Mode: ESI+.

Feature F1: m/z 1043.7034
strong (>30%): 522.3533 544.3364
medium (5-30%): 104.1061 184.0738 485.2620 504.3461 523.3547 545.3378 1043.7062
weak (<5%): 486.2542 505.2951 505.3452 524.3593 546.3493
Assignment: Composition C52H105N2O14P2+; not identified further. Much of the strong signal is not assigned to this ion. Retention time: 6.1 min.

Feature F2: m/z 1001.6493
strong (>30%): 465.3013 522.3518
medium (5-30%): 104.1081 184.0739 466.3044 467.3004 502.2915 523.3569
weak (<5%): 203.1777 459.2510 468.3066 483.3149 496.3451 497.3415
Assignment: Tentative composition C54H97O12S2+. A better scan would help confirm this. (p = 0.74). Retention time: 6.1 min.
Assigned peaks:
203.1777 = C15H23+
Candidates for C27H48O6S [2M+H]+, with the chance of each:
CC(C)C(CCC(C)C1CCC2C3C(O)CC4CC(O)CCC4(C)C3CCC12C)OS(=O)(=O)O, p=6%
CC(CCCC(C)C1CCC2C3C(O)CC4CC(O)CCC4(C)C3CCC12C)COS(=O)(=O)O (in silico), p=5%
none of these, p=89%

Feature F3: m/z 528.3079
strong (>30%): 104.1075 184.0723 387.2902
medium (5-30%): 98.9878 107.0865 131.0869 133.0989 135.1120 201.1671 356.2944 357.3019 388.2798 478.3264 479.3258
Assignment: Tentative composition C27H47NO7P+. (p = 0.80). Retention time: 5.9 min.
Assigned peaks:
104.1075 = C5H14NO+
107.0865 = C8H11+
184.0723 = C5H15NO4P+
356.2944 = C24H38NO+
387.2902 = C25H39O3+

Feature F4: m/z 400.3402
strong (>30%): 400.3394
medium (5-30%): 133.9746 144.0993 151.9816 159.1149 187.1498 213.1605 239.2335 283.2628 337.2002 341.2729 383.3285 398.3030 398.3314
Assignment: Tentative composition C23H46NO4+. Retention time: 6.2 min.

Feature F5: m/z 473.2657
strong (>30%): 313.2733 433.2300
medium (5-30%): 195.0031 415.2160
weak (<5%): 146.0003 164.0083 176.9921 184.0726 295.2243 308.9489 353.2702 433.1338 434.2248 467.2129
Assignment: Tentative composition C22H43NaO7P+. Another ion of the same compound would help confirm this. (p = 0.52). Retention time: 5.9 min.
Assigned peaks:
176.9921 = C3H7NaO5P+
313.2733 = C19H37O3+

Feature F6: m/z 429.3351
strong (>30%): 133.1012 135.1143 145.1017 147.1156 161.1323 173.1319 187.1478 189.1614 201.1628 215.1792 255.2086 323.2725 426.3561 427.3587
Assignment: Composition C28H45O3+; not identified further. (p = 0.94). Retention time: 6.3 min.
Assigned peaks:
133.1012 = C10H13+
145.1017 = C11H13+
147.1156 = C11H15+
161.1323 = C12H17+
173.1319 = C13H17+
187.1478 = C14H19+
189.1614 = C14H21+
201.1628 = C15H21+
215.1792 = C16H23+
255.2086 = C19H27+
323.2725 = C24H35+

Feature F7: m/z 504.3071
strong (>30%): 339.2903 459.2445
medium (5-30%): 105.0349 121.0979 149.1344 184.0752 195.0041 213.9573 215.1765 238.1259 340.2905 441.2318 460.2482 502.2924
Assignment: Tentative composition C23H48NNaO7P+. (p = 0.56). Retention time: 6.0 min.
Assigned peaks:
184.0752 = C12H10NO+
339.2903 = C21H39O3+
459.2445 = C21H41NaO7P+ loss of C2H7N

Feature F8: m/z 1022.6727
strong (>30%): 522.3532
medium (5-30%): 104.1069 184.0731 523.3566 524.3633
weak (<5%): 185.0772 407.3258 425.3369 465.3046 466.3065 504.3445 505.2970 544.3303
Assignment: Tentative composition C52H92N7O13+. The call may need more than this one scan. Much of the strong signal is not assigned to this ion. Retention time: 6.1 min.

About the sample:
Source given for the study: animalia
Instrument: maXis
Preparation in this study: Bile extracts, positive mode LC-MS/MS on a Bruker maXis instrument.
Material: bile
Method: positive mode LC-MS/MS, maXis
Project: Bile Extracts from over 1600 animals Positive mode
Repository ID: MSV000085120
